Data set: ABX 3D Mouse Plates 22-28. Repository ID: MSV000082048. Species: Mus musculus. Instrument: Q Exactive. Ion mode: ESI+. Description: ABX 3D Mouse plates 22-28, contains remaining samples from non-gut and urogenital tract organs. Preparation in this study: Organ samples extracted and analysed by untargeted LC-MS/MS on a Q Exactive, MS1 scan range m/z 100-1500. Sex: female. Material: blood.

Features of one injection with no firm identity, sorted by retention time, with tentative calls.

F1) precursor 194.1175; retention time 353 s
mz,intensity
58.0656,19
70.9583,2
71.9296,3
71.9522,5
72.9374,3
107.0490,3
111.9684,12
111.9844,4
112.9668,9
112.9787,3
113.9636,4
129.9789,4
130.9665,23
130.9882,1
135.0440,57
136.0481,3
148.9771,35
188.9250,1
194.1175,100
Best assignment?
Tentatively (4-carboxyphenyl)methyl-trimethylazanium, C[N+](C)(C)Cc1ccc(C(=O)O)cc1 (C11H16NO2, [M]+).

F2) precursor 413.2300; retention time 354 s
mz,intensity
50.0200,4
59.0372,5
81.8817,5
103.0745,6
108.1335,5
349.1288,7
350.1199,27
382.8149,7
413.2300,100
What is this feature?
Ion formula probably C23H34NaO5+. A better scan would help confirm this.

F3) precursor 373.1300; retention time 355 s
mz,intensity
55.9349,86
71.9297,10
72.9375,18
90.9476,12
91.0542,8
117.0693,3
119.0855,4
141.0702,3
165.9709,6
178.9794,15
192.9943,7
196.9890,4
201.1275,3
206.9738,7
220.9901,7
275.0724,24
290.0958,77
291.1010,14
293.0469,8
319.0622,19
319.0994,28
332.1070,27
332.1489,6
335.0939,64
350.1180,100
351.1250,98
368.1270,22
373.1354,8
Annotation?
Reads as iron adduct ion (FeC17H28NO3Na+). Estimated probability 0.75.

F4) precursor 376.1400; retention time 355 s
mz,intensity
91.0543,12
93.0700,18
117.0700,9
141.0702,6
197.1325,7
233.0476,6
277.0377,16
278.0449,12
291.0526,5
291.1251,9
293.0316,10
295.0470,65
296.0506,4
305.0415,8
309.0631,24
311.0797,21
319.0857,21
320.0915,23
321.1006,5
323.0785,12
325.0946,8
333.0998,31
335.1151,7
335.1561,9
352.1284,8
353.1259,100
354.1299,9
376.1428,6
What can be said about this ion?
Low-mass fragments fit 141.0702 C11H9+, 117.0700 C9H9+, 93.0700 C7H9+, 91.0543 C7H7+.

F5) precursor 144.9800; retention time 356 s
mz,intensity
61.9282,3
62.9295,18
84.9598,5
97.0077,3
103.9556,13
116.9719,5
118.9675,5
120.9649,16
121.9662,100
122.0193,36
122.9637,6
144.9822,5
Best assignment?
Likely inorganic or metal-containing ion. Estimated probability 0.80.

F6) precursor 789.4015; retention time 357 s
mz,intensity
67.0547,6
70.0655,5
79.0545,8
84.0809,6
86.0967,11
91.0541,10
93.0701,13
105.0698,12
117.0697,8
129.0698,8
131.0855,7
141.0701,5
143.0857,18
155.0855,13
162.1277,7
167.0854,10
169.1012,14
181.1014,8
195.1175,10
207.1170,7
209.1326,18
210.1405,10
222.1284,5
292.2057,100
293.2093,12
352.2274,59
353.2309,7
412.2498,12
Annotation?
Low-mass fragments fit 169.1012 C13H13+, 162.1277 C11H16N+, 155.0855 C12H11+, 143.0857 C11H11+, 131.0855 C10H11+, 129.0698 C10H9+, 117.0697 C9H9+, 105.0698 C8H9+, 93.0701 C7H9+, 91.0541 C7H7+, 86.0967 C5H12N+, 84.0809 C5H10N+, 79.0545 C6H7+, 70.0655 C4H8N+, 67.0547 C5H7+.

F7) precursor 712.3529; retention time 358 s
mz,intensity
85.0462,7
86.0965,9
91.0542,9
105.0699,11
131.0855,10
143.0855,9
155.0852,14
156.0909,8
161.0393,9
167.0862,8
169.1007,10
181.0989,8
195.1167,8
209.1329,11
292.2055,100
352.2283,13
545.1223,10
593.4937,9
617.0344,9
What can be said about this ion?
Low-mass fragments fit 169.1007 C13H13+, 155.0852 C12H11+, 143.0855 C11H11+, 131.0855 C10H11+, 105.0699 C8H9+, 91.0542 C7H7+, 86.0965 C5H12N+.

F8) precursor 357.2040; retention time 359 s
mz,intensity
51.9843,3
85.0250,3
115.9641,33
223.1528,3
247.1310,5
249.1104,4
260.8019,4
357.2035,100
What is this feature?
Ion formula probably C20H30NaO4+.

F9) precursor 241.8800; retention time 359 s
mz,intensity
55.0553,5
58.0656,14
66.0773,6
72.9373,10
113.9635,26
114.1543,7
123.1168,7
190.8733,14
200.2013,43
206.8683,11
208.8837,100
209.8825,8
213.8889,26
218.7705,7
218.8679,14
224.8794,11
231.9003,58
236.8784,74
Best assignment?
Likely inorganic or metal-containing ion. Estimated probability 0.80.

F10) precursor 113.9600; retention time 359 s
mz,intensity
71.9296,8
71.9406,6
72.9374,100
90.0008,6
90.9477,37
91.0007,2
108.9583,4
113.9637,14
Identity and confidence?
Likely inorganic or metal-containing ion. Estimated probability 0.80.

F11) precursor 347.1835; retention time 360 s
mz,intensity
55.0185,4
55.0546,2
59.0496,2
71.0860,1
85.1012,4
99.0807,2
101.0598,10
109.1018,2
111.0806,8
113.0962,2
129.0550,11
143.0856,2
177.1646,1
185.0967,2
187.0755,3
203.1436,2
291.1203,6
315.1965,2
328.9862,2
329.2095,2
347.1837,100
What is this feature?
Ion formula probably C18H28NaO5+. Another ion of the same compound would help confirm this. Estimated probability 0.73.
Assigned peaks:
m/z 55.0185 C3H3O+
m/z 55.0546 C4H7+
m/z 59.0496 C3H7O+
m/z 71.0860 C5H11+
m/z 85.1012 C6H13+
m/z 99.0807 C6H11O+
m/z 101.0598 C5H9O2+
m/z 109.1018 C8H13+
m/z 111.0806 C7H11O+
m/z 113.0962 C7H13O+
m/z 129.0550 C6H9O3+
m/z 143.0856 C11H11+
m/z 177.1646 C13H21+
m/z 185.0967 C13H13O+
m/z 187.0755 C12H11O2+
m/z 203.1436 C14H19O+
m/z 291.1203 C14H20NaO5+
m/z 347.1837 C18H28NaO5+ (precursor)

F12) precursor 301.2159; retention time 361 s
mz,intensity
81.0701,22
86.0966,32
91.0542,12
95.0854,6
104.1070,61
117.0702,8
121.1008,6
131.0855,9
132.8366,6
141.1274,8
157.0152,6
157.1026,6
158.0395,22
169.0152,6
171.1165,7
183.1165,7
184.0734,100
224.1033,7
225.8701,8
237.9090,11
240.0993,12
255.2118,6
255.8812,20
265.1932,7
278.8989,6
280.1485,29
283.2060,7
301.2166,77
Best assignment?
Low-mass fragments fit 171.1165 C13H15+, 141.1274 C9H17O+, 131.0855 C10H11+, 121.1008 C9H13+, 117.0702 C9H9+, 95.0854 C7H11+, 91.0542 C7H7+, 86.0966 C5H12N+, 81.0701 C6H9+.

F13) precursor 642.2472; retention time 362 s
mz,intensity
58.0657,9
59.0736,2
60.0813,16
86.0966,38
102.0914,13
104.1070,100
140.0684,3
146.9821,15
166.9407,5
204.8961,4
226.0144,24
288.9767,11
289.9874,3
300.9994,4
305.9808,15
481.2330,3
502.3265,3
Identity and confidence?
Low-mass fragments fit 104.1070 C5H14NO+, 102.0914 C5H12NO+, 86.0966 C5H12N+, 60.0813 C3H10N+, 58.0657 C3H8N+.

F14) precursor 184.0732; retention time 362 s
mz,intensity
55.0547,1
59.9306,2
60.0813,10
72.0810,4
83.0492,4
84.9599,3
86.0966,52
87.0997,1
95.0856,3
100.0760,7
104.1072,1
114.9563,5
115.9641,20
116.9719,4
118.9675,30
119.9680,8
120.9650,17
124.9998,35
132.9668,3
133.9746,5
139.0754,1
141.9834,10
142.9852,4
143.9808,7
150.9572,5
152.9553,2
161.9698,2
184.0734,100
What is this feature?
[M]+ of C5H15NO4P, probably Phosphocholine, C[N+](C)(C)CCOP(=O)([O-])O. Likely class: Organonitrogen compounds. Estimated probability 0.80.
Structure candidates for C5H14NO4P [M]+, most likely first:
Phosphocholine, C[N+](C)(C)CCOP(=O)([O-])O, p=80%
none of these, p=20%
Assigned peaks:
m/z 60.0813 C3H10N+ protonated trimethylamine
m/z 72.0810 C4H10N+
m/z 83.0492 C5H7O+
m/z 86.0966 C5H12N+
m/z 100.0760 C5H10NO+
m/z 124.9998 C2H6O4P+
m/z 184.0734 C5H15NO4P+ (precursor)

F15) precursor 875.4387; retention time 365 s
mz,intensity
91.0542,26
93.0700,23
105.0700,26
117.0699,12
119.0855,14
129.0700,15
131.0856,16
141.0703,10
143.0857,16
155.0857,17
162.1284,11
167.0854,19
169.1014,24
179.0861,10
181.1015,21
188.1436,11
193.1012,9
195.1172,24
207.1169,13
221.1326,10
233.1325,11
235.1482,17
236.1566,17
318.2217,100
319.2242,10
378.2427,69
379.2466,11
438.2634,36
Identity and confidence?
Low-mass fragments fit 169.1014 C13H13+, 155.0857 C12H11+, 143.0857 C11H11+, 141.0703 C11H9+, 131.0856 C10H11+, 129.0700 C10H9+, 119.0855 C9H11+, 117.0699 C9H9+, 105.0700 C8H9+, 93.0700 C7H9+, 91.0542 C7H7+.

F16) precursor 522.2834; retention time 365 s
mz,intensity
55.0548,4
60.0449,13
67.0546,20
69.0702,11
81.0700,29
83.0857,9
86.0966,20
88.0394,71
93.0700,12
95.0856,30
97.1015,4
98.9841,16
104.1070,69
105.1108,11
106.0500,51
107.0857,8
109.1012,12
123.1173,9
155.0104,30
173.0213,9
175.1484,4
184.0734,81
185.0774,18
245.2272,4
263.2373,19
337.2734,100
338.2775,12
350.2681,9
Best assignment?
A weak lead: LPS 18:2, C24H44NO9P, [M+H]+. Estimated probability 0.70.
Assigned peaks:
m/z 55.0548 C4H7+
m/z 60.0449 C2H6NO+
m/z 67.0546 C5H7+
m/z 69.0702 C5H9+
m/z 81.0700 C6H9+
m/z 83.0857 C6H11+
m/z 86.0966 C5H12N+
m/z 88.0394 C3H6NO2+
m/z 93.0700 C7H9+
m/z 95.0856 C7H11+
m/z 97.1015 C7H13+
m/z 98.9841 H4O4P+
m/z 104.1070 C5H14NO+
m/z 106.0500 C3H8NO3+
m/z 107.0857 C8H11+
m/z 109.1012 C8H13+
m/z 123.1173 C9H15+
m/z 155.0104 C3H8O5P+
m/z 173.0213 C3H10O6P+
m/z 175.1484 C13H19+
m/z 184.0734 C5H15NO4P+
m/z 245.2272 C18H29+
m/z 263.2373 C18H31O+
m/z 337.2734 C21H37O3+
m/z 350.2681 C21H36NO3+

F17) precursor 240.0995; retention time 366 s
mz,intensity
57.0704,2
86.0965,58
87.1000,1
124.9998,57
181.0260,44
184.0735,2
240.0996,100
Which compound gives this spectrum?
[M]+ of C8H19NO5P; a weak lead is C[N+](C)(C)CCOP(=O)(O)OCCC=O or something close to it. Likely class: Organic phosphoric acids and derivatives. Estimated probability 0.50.
Structure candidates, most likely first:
Glycero-3-phosphocholine, C[N+](C)(C)CCOP(=O)([O-])OCC(O)CO as [M+H-H2O]+, p=30%
C[N+](C)(C)CCOP(=O)(O)OCCC=O as [M]+, p=21%
C[N+](C)(C)CCOP(=O)([O-])OCC1CO1 as [M+H]+, p=6%
2-oxopropyl 2-(trimethylazaniumyl)ethyl phosphate, CC(=O)COP(=O)([O-])OCC[N+](C)(C)C as [M]+, p=6%
none of these, p=37%
Assigned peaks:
m/z 86.0965 C5H12N+
m/z 124.9998 C2H6O4P+
m/z 181.0260 C5H10O5P+
m/z 240.0996 C8H19NO5P+ (precursor)

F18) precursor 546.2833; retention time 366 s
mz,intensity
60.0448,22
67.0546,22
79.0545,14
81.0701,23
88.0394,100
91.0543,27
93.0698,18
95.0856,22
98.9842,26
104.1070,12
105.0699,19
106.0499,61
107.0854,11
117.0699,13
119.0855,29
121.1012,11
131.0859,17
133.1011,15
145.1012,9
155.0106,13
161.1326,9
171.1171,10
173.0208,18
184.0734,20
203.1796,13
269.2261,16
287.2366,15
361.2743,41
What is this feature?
A weak lead: LPS 20:4, C26H44NO9P, [M+H]+. Estimated probability 0.59.
Assigned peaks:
m/z 60.0448 C2H6NO+
m/z 67.0546 C5H7+
m/z 79.0545 C6H7+
m/z 81.0701 C6H9+
m/z 88.0394 C3H6NO2+
m/z 91.0543 C7H7+
m/z 93.0698 C7H9+
m/z 95.0856 C7H11+
m/z 98.9842 H4O4P+
m/z 104.1070 C5H14NO+
m/z 105.0699 C8H9+
m/z 106.0499 C3H8NO3+
m/z 107.0854 C8H11+
m/z 117.0699 C9H9+
m/z 119.0855 C9H11+
m/z 121.1012 C9H13+
m/z 131.0859 C10H11+
m/z 133.1011 C10H13+
m/z 145.1012 C11H13+
m/z 155.0106 C3H8O5P+
m/z 161.1326 C12H17+
m/z 171.1171 C13H15+
m/z 173.0208 C3H10O6P+
m/z 184.0734 C5H15NO4P+
m/z 203.1796 C15H23+
m/z 269.2261 C20H29+
m/z 287.2366 C20H31O+
m/z 361.2743 C23H37O3+

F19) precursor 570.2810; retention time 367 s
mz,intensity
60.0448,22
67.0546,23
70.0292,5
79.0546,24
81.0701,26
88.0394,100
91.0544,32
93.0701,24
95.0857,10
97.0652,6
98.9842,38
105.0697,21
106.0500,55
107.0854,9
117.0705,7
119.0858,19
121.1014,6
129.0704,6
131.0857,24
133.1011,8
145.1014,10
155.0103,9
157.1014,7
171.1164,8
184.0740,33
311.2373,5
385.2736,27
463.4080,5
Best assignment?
A weak lead: LPS 22:6, C28H44NO9P, [M+H]+. Estimated probability 0.59.
Assigned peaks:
m/z 60.0448 C2H6NO+
m/z 67.0546 C5H7+
m/z 70.0292 C3H4NO+
m/z 79.0546 C6H7+
m/z 81.0701 C6H9+
m/z 88.0394 C3H6NO2+
m/z 91.0544 C7H7+
m/z 93.0701 C7H9+
m/z 95.0857 C7H11+
m/z 97.0652 C6H9O+
m/z 98.9842 H4O4P+
m/z 105.0697 C8H9+
m/z 106.0500 C3H8NO3+
m/z 107.0854 C8H11+
m/z 117.0705 C9H9+
m/z 119.0858 C9H11+
m/z 121.1014 C9H13+
m/z 129.0704 C10H9+
m/z 131.0857 C10H11+
m/z 133.1011 C10H13+
m/z 145.1014 C11H13+
m/z 155.0103 C3H8O5P+
m/z 157.1014 C12H13+
m/z 171.1164 C13H15+
m/z 184.0740 C5H15NO4P+
m/z 311.2373 C22H31O+
m/z 385.2736 C25H37O3+
